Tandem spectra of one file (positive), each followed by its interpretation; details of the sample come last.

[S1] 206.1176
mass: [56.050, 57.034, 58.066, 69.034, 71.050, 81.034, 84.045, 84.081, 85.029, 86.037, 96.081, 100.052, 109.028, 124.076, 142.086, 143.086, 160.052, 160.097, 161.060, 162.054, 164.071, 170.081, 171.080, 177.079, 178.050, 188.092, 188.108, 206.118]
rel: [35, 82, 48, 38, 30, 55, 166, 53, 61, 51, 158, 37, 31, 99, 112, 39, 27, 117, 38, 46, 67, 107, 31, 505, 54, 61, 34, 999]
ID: Ion C12H16NO2+, likely [M+H]+ of C12H15NO2; structure open. (p = 0.84). Energy setting: 27.5.
Ranked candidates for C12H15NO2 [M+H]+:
- CCCC1=NCCc2cc(O)c(O)cc21 (in silico), p=12%
- not listed, p=88%
Assigned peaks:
- 56.050 C3H6N+
- 57.034 C3H5O+
- 58.066 C3H8N+
- 69.034 C4H5O+
- 71.050 C4H7O+
- 81.034 C5H5O+
- 84.045 C4H6NO+
- 84.081 C5H10N+
- 85.029 C4H5O2+
- 96.081 C6H10N+
- 109.028 C6H5O2+
- 124.076 C7H10NO+
- 142.086 C7H12NO2+
- 143.086 C11H11+
- 161.060 C10H9O2+
- 162.054 C9H8NO2+
- 164.071 C9H10NO2+
- 171.080 C12H11O+
- 177.079 C10H11NO2+•
- 188.108 C12H14NO+
- 206.118 C12H16NO2+ (precursor)

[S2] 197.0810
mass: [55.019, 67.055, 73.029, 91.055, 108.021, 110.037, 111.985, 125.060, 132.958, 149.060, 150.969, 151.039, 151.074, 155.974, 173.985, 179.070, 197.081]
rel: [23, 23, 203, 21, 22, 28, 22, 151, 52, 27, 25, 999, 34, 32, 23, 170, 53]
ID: Tentatively beta-Hydroxypropiovanillone, COc1cc(C(=O)CCO)ccc1O (C10H12O4, [M+H]+). Class: Organooxygen compounds. (p = 0.62). Energy setting: 27.5.
Ranked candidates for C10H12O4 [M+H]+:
- beta-Hydroxypropiovanillone, COc1cc(C(=O)CCO)ccc1O, p=62%
- not listed, p=38%
Assigned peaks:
- 73.029 C3H5O2+
- 125.060 C7H9O2+
- 151.039 C8H7O3+
- 179.070 C10H11O3+
- 197.081 C10H13O4+ (precursor)

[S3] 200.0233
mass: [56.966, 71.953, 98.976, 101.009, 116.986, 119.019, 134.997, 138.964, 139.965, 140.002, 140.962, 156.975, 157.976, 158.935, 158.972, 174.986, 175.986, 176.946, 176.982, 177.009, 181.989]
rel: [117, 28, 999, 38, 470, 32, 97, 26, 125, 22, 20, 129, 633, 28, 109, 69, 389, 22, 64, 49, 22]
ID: Reads as inorganic or metal-containing ion. (p = 0.65). Energy setting: 27.5.

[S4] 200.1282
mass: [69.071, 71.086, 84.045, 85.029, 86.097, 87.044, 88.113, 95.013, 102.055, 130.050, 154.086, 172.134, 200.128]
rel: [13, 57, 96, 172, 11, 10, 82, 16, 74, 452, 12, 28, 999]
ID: Best ion formula, uncertain: C10H18NO3+. The call may need more than this one scan. (p = 0.79). Energy setting: 27.5.
Assigned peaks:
- 71.086 C5H11+
- 84.045 C4H6NO+
- 85.029 C4H5O2+
- 88.113 C5H14N+
- 102.055 C4H8NO2+
- 130.050 C5H8NO3+
- 172.134 C9H18NO2+
- 200.128 C10H18NO3+ (precursor)

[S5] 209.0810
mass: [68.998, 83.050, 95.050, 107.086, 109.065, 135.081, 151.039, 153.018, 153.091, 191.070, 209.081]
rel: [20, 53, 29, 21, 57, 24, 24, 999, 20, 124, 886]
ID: Tentatively 5,7-Dihydroxy-2,2-dimethylchroman-4-one, CC1(C)CC(=O)c2c(O)cc(O)cc2O1 (C11H12O4, [M+H]+). (p = 0.52). Energy setting: 27.5.
Ranked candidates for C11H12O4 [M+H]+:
- 5,7-Dihydroxy-2,2-dimethylchroman-4-one, CC1(C)CC(=O)c2c(O)cc(O)cc2O1, p=52%
- 4-hydroxy-6-methyl-3-[(E)-pent-2-enoyl]pyran-2-one, CCC=CC(=O)c1c(O)cc(C)oc1=O, p=7%
- 2,3-dihydro-5,8-dihydroxy-2,2-dimethylchromen-4-one, CC1(C)CC(=O)c2c(O)ccc(O)c2O1, p=6%
- 6,8-dihydroxy-2,2-dimethyl-3H-chromen-4-one, CC1(C)CC(=O)c2cc(O)cc(O)c2O1, p=5%
- not listed, p=30%
Assigned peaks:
- 83.050 C5H7O+
- 109.065 C7H9O+
- 153.018 C7H5O4+
- 191.070 C11H11O3+
- 209.081 C11H13O4+ (precursor)

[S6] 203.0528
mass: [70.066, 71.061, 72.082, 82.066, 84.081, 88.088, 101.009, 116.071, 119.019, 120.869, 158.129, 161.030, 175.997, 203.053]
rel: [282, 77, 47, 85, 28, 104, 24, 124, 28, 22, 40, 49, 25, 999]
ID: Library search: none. No formula scored well. Energy setting: 27.5.

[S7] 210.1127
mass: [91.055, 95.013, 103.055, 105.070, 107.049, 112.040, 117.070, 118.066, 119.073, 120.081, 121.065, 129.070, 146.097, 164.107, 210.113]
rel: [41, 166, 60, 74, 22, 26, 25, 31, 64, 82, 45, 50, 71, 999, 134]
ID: Tentatively 2-(2-hydroxyethylamino)-3-phenylpropanoic acid, O=C(O)C(Cc1ccccc1)NCCO (C11H15NO3, [M+H]+). Class: Carboxylic acids and derivatives. (p = 0.66). Energy setting: 27.5.
Ranked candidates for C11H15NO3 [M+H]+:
- 2-(2-hydroxyethylamino)-3-phenylpropanoic acid, O=C(O)C(Cc1ccccc1)NCCO, p=66%
- not listed, p=34%
Assigned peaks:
- 91.055 C7H7+
- 95.013 C5H3O2+
- 103.055 C8H7+
- 105.070 C8H9+
- 120.081 C8H10N+
- 121.065 C8H9O+
- 129.070 C10H9+
- 146.097 C10H12N+
- 164.107 C10H14NO+
- 210.113 C11H16NO3+ (precursor)

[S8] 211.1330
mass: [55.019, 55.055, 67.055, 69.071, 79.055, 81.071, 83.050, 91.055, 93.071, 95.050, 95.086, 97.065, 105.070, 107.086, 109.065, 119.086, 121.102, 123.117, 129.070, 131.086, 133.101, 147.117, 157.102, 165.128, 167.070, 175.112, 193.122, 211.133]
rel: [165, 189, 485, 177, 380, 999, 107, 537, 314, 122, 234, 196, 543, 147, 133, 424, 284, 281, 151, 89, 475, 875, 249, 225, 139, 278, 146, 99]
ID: Tentatively the lipid FA 12:2;O2 (C12H20O4, [M+H-H2O]+). (p = 0.58). Energy setting: 27.5.
Assigned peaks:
- 55.019 C3H3O+
- 55.055 C4H7+
- 67.055 C5H7+
- 69.071 C5H9+
- 79.055 C6H7+
- 81.071 C6H9+
- 83.050 C5H7O+
- 91.055 C7H7+
- 93.071 C7H9+
- 95.050 C6H7O+
- 95.086 C7H11+
- 97.065 C6H9O+
- 105.070 C8H9+
- 107.086 C8H11+
- 109.065 C7H9O+
- 119.086 C9H11+
- 121.102 C9H13+
- 123.117 C9H15+
- 129.070 C10H9+
- 131.086 C10H11+
- 133.101 C10H13+
- 147.117 C11H15+
- 157.102 C12H13+
- 165.128 C11H17O+
- 167.070 C9H11O3+
- 175.112 C12H15O+
- 193.122 C12H17O2+
- 211.133 C12H19O3+ (precursor)

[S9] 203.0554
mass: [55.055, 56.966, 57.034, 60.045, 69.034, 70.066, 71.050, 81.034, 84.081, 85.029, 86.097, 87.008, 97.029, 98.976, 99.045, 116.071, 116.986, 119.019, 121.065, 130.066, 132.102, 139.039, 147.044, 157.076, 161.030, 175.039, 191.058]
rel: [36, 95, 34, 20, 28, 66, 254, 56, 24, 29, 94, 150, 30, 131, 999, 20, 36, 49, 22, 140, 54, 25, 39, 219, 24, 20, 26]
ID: Best ion formula, uncertain: C8H11O6+. (p = 0.57). Energy setting: 27.5.
Assigned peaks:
- 71.050 C4H7O+
- 81.034 C5H5O+
- 87.008 C3H3O3+
- 99.045 C5H7O2+

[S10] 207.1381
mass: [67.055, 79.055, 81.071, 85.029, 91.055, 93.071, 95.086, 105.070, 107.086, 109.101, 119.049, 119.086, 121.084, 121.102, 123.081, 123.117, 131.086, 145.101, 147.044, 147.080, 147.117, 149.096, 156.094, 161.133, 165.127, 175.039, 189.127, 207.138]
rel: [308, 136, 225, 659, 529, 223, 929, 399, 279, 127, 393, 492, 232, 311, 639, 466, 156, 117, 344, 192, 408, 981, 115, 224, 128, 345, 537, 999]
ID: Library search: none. No formula scored well. Precursor loses H2O to 189.127, C2H2O to 165.127, CH2O2 to 161.133, C2H4O2 to 147.117. Fragments with one fitting formula: 165.127 C11H17O+, 161.133 C12H17+, 149.096 C10H13O+, 147.117 C11H15+, 145.101 C11H13+, 131.086 C10H11+, 123.117 C9H15+, 123.081 C8H11O+, 121.102 C9H13+, 119.086 C9H11+, 109.101 C8H13+, 107.086 C8H11+, 105.070 C8H9+, 95.086 C7H11+, 91.055 C7H7+, 79.055 C6H7+. Energy setting: 27.5.

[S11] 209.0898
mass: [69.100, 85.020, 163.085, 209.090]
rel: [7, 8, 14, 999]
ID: Ion C8H14N2NaO3+, likely [M+Na]+ of C8H14N2O3; structure open. Energy setting: 27.5.

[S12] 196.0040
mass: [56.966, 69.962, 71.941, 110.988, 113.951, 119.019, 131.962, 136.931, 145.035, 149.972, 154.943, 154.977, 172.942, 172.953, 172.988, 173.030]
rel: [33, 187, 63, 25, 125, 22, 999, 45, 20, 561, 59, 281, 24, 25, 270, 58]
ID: Reads as inorganic or metal-containing ion. (p = 0.80). Energy setting: 27.5.

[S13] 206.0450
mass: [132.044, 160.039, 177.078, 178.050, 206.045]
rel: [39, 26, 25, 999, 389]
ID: Tentatively xanthurenic acid, O=C(O)c1cc(O)c2cccc(O)c2n1 (C10H7NO4, [M+H]+). (p = 0.65). Energy setting: 27.5.
Ranked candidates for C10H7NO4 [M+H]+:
- xanthurenic acid, O=C(O)c1cc(O)c2cccc(O)c2n1, p=65%
- 6-hydroxykynurenic acid, O=C(O)c1cc(=O)c2cc(O)ccc2[nH]1, p=4%
- not listed, p=31%
Assigned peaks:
- 178.050 C9H8NO3+
- 206.045 C10H8NO4+ (precursor)

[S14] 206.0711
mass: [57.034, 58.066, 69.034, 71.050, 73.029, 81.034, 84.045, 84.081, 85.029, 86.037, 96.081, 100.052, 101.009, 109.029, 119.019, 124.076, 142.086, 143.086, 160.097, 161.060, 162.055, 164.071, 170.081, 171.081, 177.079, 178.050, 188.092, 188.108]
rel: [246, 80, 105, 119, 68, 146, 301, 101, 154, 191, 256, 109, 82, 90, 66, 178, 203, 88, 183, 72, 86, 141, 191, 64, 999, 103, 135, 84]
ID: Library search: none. No formula scored well. Fragments with one fitting formula: 160.097 C7H14NO3+, 143.086 C11H11+, 142.086 C7H12NO2+, 124.076 C7H10NO+, 96.081 C6H10N+. Energy setting: 27.5.

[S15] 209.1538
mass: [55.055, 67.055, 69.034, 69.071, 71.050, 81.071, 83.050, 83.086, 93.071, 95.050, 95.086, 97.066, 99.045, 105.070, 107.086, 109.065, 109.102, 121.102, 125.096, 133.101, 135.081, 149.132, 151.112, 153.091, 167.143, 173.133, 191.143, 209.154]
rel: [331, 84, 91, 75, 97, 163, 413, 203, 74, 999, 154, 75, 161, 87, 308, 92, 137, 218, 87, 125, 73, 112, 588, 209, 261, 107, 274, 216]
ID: Ion C13H21O2+, likely [M+H]+ of C13H20O2; structure open. (p = 0.77). Energy setting: 27.5.
Assigned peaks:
- 55.055 C4H7+
- 67.055 C5H7+
- 69.034 C4H5O+
- 69.071 C5H9+
- 71.050 C4H7O+
- 81.071 C6H9+
- 83.050 C5H7O+
- 83.086 C6H11+
- 93.071 C7H9+
- 95.050 C6H7O+
- 95.086 C7H11+
- 97.066 C6H9O+
- 99.045 C5H7O2+
- 105.070 C8H9+
- 107.086 C8H11+
- 109.065 C7H9O+
- 109.102 C8H13+
- 121.102 C9H13+
- 125.096 C8H13O+
- 133.101 C10H13+
- 135.081 C9H11O+
- 149.132 C11H17+
- 151.112 C10H15O+
- 153.091 C9H13O2+
- 167.143 C11H19O+
- 173.133 C13H17+
- 191.143 C13H19O+
- 209.154 C13H21O2+ (precursor)

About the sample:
Species named by the depositors: Calliandra haematocephala
Instrument: Q Exactive
Project: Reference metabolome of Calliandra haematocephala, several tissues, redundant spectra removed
